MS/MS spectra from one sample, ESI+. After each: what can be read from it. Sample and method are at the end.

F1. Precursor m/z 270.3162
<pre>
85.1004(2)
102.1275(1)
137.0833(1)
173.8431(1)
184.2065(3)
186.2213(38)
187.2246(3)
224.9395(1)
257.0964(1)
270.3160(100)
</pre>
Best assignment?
Composition C18H40N+; not identified further. A better scan would help confirm this. Observed at 323 s.
Peaks: 85.1004 = C6H13+ | 184.2065 = C12H26N+ | 186.2213 = C12H28N+ | 270.3160 = C18H40N+ precursor

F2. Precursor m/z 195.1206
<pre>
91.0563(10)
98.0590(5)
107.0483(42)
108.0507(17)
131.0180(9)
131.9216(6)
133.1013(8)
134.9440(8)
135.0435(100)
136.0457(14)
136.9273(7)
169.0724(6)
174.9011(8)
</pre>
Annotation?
Composition C11H16NO2+; not identified further. What was isolated is the M+1 isotope of that ion. Observed at 365 s.

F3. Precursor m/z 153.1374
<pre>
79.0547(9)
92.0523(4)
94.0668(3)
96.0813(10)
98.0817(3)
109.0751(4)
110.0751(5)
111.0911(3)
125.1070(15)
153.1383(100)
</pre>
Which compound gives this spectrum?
Neutral losses: C2H4 to 125.1070, C3H6 to 111.0911. By mass alone: 125.1070 C7H13N2+, 111.0911 C6H11N2+, 109.0751 C6H9N2+, 96.0813 C6H10N+, 79.0547 C6H7+. Observed at 399 s.

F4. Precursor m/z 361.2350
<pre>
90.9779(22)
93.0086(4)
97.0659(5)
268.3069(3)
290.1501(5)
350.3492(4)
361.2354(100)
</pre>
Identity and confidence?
Ion formula probably C20H34NaO4+. A better scan would help confirm this. Observed at 385 s.

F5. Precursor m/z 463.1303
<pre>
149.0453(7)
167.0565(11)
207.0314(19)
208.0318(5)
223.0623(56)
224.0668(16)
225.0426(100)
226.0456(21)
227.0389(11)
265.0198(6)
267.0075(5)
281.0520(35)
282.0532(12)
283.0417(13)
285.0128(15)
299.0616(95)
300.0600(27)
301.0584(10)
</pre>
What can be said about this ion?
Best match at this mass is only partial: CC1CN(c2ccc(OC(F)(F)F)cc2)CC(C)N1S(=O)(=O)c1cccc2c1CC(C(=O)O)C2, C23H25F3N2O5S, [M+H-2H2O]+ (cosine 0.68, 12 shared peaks). Observed at 409 s.

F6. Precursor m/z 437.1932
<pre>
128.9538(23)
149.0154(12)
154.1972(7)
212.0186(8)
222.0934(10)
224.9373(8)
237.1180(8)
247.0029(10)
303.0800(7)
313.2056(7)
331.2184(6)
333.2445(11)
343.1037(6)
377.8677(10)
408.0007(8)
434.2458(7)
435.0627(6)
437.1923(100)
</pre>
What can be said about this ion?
Ion formula probably C24H30NaO6+. A better scan would help confirm this. Observed at 329 s.

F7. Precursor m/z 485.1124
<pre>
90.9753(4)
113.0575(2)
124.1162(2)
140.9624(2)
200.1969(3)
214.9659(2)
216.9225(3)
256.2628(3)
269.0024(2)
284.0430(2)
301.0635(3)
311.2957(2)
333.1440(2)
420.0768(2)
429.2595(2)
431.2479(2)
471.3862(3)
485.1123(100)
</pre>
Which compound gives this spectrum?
Ion formula probably C23H21F3N2NaO3S+. This ion alone may not settle the call. Observed at 408 s.

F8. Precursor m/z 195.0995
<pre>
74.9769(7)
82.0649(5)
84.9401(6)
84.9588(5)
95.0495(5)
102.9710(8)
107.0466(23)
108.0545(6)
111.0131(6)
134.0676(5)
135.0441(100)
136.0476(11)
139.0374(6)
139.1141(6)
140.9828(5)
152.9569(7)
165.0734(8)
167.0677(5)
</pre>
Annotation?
Ion formula probably C9H16NaO3+. A better scan would help confirm this. Much of the strong signal is not assigned to this ion. Observed at 328 s.

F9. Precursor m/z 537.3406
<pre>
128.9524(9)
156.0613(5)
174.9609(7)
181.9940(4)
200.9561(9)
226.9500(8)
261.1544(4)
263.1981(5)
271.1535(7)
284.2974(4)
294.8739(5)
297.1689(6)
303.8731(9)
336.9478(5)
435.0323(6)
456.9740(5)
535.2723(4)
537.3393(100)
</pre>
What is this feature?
Ion formula probably C28H50NaO8+. A better scan would help confirm this. Observed at 386 s.

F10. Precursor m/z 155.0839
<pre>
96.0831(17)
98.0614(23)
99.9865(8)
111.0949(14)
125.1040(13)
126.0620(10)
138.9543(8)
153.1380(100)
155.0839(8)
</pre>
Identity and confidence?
Neutral losses: CO2 to 111.0949. Observed at 338 s.

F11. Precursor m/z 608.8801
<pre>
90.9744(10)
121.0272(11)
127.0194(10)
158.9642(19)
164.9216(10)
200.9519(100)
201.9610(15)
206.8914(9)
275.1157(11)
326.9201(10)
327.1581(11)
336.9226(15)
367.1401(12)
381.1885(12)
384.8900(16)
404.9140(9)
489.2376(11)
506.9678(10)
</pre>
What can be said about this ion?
Likely inorganic or metal-containing ion. Observed at 388 s.

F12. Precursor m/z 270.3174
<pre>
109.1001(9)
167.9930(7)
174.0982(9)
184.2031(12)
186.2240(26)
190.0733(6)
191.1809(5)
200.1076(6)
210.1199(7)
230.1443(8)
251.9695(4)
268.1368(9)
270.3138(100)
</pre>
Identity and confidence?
Composition C18H40N+; not identified further. A better scan would help confirm this. Observed at 408 s.

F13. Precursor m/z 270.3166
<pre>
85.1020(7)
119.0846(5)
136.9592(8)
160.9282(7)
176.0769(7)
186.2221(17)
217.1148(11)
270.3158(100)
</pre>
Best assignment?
Ion formula probably C18H40N+. Observed at 372 s.

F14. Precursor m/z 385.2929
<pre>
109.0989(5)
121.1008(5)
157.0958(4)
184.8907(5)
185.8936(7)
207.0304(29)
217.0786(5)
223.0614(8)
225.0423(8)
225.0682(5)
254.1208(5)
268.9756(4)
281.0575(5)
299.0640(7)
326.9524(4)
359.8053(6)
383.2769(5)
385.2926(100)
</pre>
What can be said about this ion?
Likely siloxane background ion. A better scan would help confirm this. Observed at 394 s.

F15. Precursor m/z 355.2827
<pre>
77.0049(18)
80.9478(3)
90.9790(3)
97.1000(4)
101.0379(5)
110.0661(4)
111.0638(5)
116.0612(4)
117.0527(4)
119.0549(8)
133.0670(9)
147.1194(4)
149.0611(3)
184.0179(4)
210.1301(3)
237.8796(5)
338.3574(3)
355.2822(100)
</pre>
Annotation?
Ion formula probably C21H39O4+. A better scan would help confirm this. Observed at 400 s.

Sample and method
MS platform: maXis
Sample metadata: method: polar C18 reverse phase, positive ESI, maXis Q-ToF; run type: blank
Study: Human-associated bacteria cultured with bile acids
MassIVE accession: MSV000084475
